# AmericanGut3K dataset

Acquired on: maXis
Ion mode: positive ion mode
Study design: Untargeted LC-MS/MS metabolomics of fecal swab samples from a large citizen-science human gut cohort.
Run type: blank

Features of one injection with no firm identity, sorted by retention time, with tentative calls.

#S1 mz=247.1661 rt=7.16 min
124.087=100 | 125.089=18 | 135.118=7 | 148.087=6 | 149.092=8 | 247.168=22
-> Best ion formula, uncertain: C12H19N6+. (p = 0.82).
Peaks:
  m/z 247.168 C12H19N6+ (precursor)
  m/z 148.087 C8H10N3+
  m/z 124.087 C6H10N3+

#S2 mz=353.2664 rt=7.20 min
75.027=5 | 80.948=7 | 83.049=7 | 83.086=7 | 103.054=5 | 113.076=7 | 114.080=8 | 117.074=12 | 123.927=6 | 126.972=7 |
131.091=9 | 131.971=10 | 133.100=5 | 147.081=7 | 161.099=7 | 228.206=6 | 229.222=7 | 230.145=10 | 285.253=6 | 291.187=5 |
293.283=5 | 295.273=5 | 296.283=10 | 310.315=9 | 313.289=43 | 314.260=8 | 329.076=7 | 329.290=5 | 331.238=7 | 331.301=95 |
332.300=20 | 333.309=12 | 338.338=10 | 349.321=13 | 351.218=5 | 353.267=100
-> Best ion formula, uncertain: C19H38NaO4+. Another ion of the same compound would help confirm this. Some main peaks are unassigned, so the spectrum may be mixed.

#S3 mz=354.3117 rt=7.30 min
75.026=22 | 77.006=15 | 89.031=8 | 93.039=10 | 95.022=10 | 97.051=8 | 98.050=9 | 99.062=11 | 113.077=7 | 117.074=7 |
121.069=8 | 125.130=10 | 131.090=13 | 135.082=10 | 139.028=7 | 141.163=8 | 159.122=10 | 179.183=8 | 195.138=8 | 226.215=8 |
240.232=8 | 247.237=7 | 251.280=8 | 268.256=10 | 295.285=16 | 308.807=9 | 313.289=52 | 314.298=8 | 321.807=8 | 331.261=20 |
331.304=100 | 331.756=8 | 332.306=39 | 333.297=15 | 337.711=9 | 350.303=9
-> Best ion formula, uncertain: C23H41NNa+. Another ion of the same compound would help confirm this. Some main peaks are unassigned, so the spectrum may be mixed.
